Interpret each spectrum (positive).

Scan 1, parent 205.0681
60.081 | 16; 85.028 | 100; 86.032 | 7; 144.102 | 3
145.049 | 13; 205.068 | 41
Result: [M+Na]+ of C6H14O6; probably Mannitol, OCC(O)C(O)C(O)C(O)CO or a near isomer. Observed at 0.3 min.
Possible structures for C6H14O6 [M+Na]+ (probability): Mannitol, OCC(O)C(O)C(O)C(O)CO 0.83; other 0.17
Peak assignments: 85.028: C4H5O2+; 145.049: C6H9O4+ (loss of H5NaO2); 205.068: precursor

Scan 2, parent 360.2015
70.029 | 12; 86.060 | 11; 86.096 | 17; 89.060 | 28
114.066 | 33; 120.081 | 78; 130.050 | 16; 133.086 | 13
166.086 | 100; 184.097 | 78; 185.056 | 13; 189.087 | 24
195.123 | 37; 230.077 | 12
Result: Low-mass fragments fit 133.086 C6H13O3+, 130.050 C5H8NO3+, 120.081 C8H10N+, 114.066 C4H8N3O+, 89.060 C4H9O2+, 86.096 C5H12N+, 86.060 C4H8NO+, 70.029 C3H4NO+. Observed at 0.5 min.

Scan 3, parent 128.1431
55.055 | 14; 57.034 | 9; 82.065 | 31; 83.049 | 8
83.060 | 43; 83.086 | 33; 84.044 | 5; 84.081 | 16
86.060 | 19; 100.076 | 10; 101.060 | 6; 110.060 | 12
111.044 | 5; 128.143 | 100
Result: Likely formula C8H17N ([M+H]+, ion C8H18N+). Observed at 0.5 min.

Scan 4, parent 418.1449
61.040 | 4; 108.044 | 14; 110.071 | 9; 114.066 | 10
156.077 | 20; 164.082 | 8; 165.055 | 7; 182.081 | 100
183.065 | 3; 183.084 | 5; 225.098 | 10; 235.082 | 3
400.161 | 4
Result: Best ion formula, uncertain: C16H24N3O10+. Observed at 0.6 min.
Peak assignments: 108.044: C6H6NO+; 110.071: C5H8N3+; 114.066: C4H8N3O+; 156.077: C6H10N3O2+; 164.082: C8H10N3O+; 165.055: C9H9O3+; 182.081: C9H12NO3+

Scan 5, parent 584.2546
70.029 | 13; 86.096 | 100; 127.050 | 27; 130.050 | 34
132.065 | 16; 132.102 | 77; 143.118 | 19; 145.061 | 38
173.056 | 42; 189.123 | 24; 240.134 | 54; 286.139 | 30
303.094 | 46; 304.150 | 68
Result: Low-mass fragments fit 173.056 C6H9N2O4+, 145.061 C5H9N2O3+, 143.118 C7H15N2O+, 132.102 C6H14NO2+, 132.065 C5H10NO3+, 130.050 C5H8NO3+, 127.050 C5H7N2O2+, 86.096 C5H12N+, 70.029 C3H4NO+. Observed at 0.7 min.

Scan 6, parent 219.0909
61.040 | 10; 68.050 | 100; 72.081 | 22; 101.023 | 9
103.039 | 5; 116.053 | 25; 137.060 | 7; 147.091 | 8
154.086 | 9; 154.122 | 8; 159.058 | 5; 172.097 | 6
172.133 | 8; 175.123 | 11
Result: Low-mass fragments fit 172.097 C8H14NO3+, 154.122 C9H16NO+, 154.086 C8H12NO2+, 72.081 C4H10N+, 68.050 C4H6N+. Formula candidates: C15H11N2+ (score 0.11, explains 28%). Observed at 1.0 min.

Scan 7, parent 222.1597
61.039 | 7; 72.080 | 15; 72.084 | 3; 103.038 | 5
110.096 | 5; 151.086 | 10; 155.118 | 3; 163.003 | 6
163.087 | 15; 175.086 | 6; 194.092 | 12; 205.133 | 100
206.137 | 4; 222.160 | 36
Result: Losses from the precursor: NH3 to 205.133, C3H9N to 163.087. Formula candidates: C12H20N3O+ (score 0.85, explains 43%). If right, neutral C12H19N3O, [M+H]+. If C12H20N3O+: fragments: 205.133 C12H17N2O+, 163.087 C9H11N2O+, 151.086 C8H11N2O+, 110.096 C7H12N+, 72.080 C4H10N+. Observed at 1.0 min.

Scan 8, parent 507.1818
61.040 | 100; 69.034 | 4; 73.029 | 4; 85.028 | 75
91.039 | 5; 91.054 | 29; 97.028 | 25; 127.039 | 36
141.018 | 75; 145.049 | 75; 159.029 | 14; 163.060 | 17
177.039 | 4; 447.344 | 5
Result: Best ion formula, uncertain: C24H28N4NaO7+. This ion alone may not settle the call. Observed at 1.1 min.
Peak assignments: 69.034: C4H5O+; 73.029: C3H5O2+; 85.028: C4H5O2+; 91.039: C3H7O3+; 91.054: C7H7+; 97.028: C5H5O2+; 127.039: C6H7O3+; 141.018: C6H5O4+; 145.049: C6H9O4+; 159.029: C6H7O5+; 163.060: C6H11O5+; 177.039: C6H9O6+

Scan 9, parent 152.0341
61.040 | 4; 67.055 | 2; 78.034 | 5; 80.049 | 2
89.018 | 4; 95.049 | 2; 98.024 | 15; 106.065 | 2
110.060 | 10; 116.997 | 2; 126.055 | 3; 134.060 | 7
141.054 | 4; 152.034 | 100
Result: Best ion formula, uncertain: C7H6NO3+. This spectrum alone may not be enough to confirm it. Observed at 1.1 min.

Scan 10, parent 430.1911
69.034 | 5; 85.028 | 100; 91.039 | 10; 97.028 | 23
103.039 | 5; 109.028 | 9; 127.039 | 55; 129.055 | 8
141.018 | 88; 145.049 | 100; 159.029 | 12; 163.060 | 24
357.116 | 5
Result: Low-mass fragments fit 159.029 C6H7O5+, 145.049 C6H9O4+, 129.055 C6H9O3+, 127.039 C6H7O3+, 109.028 C6H5O2+, 97.028 C5H5O2+, 91.039 C3H7O3+, 85.028 C4H5O2+, 69.034 C4H5O+. Observed at 1.2 min.

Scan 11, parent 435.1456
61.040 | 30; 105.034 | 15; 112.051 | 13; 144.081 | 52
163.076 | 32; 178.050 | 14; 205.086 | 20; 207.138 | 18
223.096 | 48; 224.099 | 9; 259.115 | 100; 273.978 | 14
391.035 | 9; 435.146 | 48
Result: Losses from the precursor: C6H8O6 to 259.115. Low-mass fragments fit 144.081 C10H10N+, 112.051 C4H6N3O+. Observed at 1.3 min.

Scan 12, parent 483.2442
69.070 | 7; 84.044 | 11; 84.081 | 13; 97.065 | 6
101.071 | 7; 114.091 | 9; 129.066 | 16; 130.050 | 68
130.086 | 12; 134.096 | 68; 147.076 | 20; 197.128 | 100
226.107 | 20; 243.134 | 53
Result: Low-mass fragments fit 147.076 C5H11N2O3+, 134.096 C9H12N+, 130.086 C6H12NO2+, 130.050 C5H8NO3+, 129.066 C5H9N2O2+, 114.091 C6H12NO+, 101.071 C4H9N2O+, 97.065 C6H9O+, 84.081 C5H10N+, 84.044 C4H6NO+, 69.070 C5H9+. Formula candidates: C22H35N4O8+ (score 0.23, explains 97%). Observed at 1.4 min.

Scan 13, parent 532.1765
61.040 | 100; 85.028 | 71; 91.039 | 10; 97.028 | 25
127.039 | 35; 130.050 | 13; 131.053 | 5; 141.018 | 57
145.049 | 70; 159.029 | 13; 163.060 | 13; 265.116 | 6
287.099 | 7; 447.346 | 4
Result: Low-mass fragments fit 130.050 C5H8NO3+, 127.039 C6H7O3+, 97.028 C5H5O2+, 91.039 C3H7O3+, 85.028 C4H5O2+. Formula candidates: C21H30N3O13+ (score 0.42, explains 92%). Observed at 1.5 min.

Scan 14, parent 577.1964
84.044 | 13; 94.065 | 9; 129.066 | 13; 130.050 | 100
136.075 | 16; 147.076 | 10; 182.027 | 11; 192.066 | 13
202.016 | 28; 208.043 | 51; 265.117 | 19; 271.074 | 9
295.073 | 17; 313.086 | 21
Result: Low-mass fragments fit 147.076 C5H11N2O3+, 130.050 C5H8NO3+, 129.066 C5H9N2O2+, 94.065 C6H8N+, 84.044 C4H6NO+. Observed at 1.6 min.

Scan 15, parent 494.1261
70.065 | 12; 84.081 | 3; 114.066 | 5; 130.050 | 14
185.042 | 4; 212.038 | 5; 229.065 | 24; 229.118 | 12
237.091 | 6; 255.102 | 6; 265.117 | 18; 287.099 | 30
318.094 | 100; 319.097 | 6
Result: Likely formula C20H25NO12 ([M+Na]+, ion C20H25NNaO12+). This ion alone may not settle the call. Observed at 1.7 min.
Peak assignments: 70.065: C4H8N+; 130.050: C5H8NO3+; 229.065: C17H9O+; 237.091: C16H13O2+; 255.102: C16H15O3+; 287.099: C12H17NO7+•; 318.094: C14H17NNaO6+

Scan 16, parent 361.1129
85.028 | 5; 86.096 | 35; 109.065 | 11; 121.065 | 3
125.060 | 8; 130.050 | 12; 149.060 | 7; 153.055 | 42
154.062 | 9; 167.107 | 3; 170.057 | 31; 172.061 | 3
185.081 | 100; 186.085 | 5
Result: Losses from the precursor: C6H8O6 to 185.081. Low-mass fragments fit 153.055 C8H9O3+, 130.050 C5H8NO3+, 125.060 C7H9O2+, 109.065 C7H9O+, 86.096 C5H12N+, 85.028 C4H5O2+. Observed at 1.7 min.

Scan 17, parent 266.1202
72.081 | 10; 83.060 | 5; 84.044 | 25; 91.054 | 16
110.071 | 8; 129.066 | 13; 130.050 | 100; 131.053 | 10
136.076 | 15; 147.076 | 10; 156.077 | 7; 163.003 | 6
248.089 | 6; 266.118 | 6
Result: Low-mass fragments fit 136.076 C8H10NO+, 129.066 C5H9N2O2+, 91.054 C7H7+, 84.044 C4H6NO+, 72.081 C4H10N+. Observed at 1.9 min.

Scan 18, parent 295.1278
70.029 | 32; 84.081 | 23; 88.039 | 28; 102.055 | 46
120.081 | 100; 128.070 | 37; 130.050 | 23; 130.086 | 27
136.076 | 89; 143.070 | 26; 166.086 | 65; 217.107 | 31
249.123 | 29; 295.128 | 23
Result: Likely formula C14H18N2O5 ([M+H]+, ion C14H19N2O5+). Likely class: Carboxylic acids and derivatives. Observed at 2.0 min.
Peak assignments: 70.029: C3H4NO+; 84.081: C5H10N+; 88.039: C3H6NO2+; 102.055: C4H8NO2+; 120.081: C8H10N+; 128.070: C6H10NO2+; 130.050: C5H8NO3+; 130.086: C6H12NO2+; 136.076: C8H10NO+; 143.070: C7H11O3+; 166.086: C9H12NO2+; 217.107: C10H17O5+ (loss of C4H2N2); 249.123: C13H17N2O3+ (loss of CH2O2); 295.128: precursor

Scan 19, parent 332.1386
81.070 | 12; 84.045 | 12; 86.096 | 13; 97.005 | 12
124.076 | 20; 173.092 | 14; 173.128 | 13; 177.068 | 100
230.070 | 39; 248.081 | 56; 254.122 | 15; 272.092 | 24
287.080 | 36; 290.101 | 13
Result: Low-mass fragments fit 173.128 C8H17N2O2+, 173.092 C7H13N2O3+, 124.076 C7H10NO+, 86.096 C5H12N+, 84.045 C4H6NO+, 81.070 C6H9+. Observed at 2.0 min.

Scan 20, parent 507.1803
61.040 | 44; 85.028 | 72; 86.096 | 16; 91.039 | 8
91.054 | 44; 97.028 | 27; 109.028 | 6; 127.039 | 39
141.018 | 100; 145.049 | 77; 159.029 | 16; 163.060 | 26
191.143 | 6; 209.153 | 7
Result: Low-mass fragments fit 163.060 C6H11O5+, 145.049 C6H9O4+, 141.018 C6H5O4+, 127.039 C6H7O3+, 109.028 C6H5O2+, 97.028 C5H5O2+, 91.054 C7H7+, 91.039 C3H7O3+, 86.096 C5H12N+, 85.028 C4H5O2+. Formula candidates: C20H31N2O13+ (score 0.44, explains 96%). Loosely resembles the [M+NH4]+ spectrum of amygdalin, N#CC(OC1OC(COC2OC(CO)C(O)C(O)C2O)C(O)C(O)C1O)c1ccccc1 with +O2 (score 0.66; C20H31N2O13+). Observed at 2.1 min.

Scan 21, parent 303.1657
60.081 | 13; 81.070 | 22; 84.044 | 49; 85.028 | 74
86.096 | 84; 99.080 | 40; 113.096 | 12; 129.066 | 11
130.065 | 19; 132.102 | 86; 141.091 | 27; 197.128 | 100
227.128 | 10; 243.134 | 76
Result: Low-mass fragments fit 132.102 C6H14NO2+, 129.066 C5H9N2O2+, 113.096 C7H13O+, 99.080 C6H11O+, 86.096 C5H12N+, 85.028 C4H5O2+, 84.044 C4H6NO+, 81.070 C6H9+, 60.081 C3H10N+. Formula candidates: C12H23N4O5+ (score 0.38, explains 95%). Observed at 2.2 min.

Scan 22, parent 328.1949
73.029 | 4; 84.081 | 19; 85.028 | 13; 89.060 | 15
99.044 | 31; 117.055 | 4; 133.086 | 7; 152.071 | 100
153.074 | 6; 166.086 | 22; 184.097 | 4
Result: Best ion formula, uncertain: C13H30NO8+. Observed at 2.2 min.
Peak assignments: 85.028: C4H5O2+; 89.060: C4H9O2+; 99.044: C5H7O2+; 133.086: C6H13O3+; 152.071: C8H10NO2+; 166.086: C9H12NO2+

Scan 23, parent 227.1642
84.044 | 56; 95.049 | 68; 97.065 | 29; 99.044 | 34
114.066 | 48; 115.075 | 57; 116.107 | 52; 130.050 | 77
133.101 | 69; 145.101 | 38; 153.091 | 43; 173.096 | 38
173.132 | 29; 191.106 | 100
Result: Losses from the precursor: 3 H2O to 173.132. Low-mass fragments fit 115.075 C6H11O2+, 99.044 C5H7O2+, 97.065 C6H9O+, 95.049 C6H7O+. Observed at 2.2 min.

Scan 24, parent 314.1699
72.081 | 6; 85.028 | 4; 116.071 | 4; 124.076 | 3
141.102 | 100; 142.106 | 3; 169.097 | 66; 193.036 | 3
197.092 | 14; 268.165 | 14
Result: Likely formula C14H23N3O5 ([M+H]+, ion C14H24N3O5+). Likely class: Carboxylic acids and derivatives. Observed at 2.4 min.
Peak assignments: 72.081: C4H10N+; 85.028: C4H5O2+; 116.071: C5H10NO2+; 141.102: C7H13N2O+; 169.097: C8H13N2O2+; 197.092: C9H13N2O3+; 268.165: C13H22N3O3+ (loss of CH2O2)

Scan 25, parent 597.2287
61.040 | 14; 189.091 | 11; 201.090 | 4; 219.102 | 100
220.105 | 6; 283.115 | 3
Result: Formula candidates: C27H37N2O13+ (score 0.51, explains 100%). If C27H37N2O13+: fragments: 219.102 C13H15O3+, 189.091 C12H13O2+. Observed at 2.6 min.

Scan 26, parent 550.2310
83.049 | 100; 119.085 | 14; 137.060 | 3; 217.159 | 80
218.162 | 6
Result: Low-mass fragments fit 119.085 C9H11+, 83.049 C5H7O+. Formula candidates: C31H33N3NaO5+ (score 0.14, explains 96%). Observed at 2.6 min.

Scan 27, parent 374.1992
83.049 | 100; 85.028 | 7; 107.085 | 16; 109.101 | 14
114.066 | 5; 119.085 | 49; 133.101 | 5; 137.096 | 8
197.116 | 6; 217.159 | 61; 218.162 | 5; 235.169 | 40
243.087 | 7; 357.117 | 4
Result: Low-mass fragments fit 137.096 C9H13O+, 133.101 C10H13+, 119.085 C9H11+, 114.066 C4H8N3O+, 109.101 C8H13+, 107.085 C8H11+, 85.028 C4H5O2+, 83.049 C5H7O+. Observed at 2.6 min.

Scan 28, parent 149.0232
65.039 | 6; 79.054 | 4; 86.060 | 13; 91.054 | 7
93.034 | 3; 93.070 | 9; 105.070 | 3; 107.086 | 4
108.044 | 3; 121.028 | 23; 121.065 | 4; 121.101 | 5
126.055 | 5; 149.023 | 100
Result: Ion formula C8H5O3+; adduct and structure open. Possibly formed in the source. Observed at 2.7 min.

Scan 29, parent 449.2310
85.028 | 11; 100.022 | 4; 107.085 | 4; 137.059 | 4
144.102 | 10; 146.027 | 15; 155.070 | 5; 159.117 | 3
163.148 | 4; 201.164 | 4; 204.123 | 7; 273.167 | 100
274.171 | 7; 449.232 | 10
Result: Formula candidates: C20H37N2O7S+ (score 0.59, explains 100%). If C20H37N2O7S+: main product ions: 273.167 C18H25S+, 204.123 C9H18NO4+, 201.164 C15H21+, 163.148 C12H19+, 155.070 C8H11O3+, 146.027 C5H8NO2S+, 144.102 C7H14NO2+, 85.028 C4H5O2+. Observed at 2.7 min.

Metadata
Source: Homo sapiens
Mass spectrometer: Q Exactive
This injection: method: C18 RP-UHPLC, positive mode, Q Exactive; clinical group: type 1 diabetes, overweight; material: urine
Title: IIN - Seed Urine Data
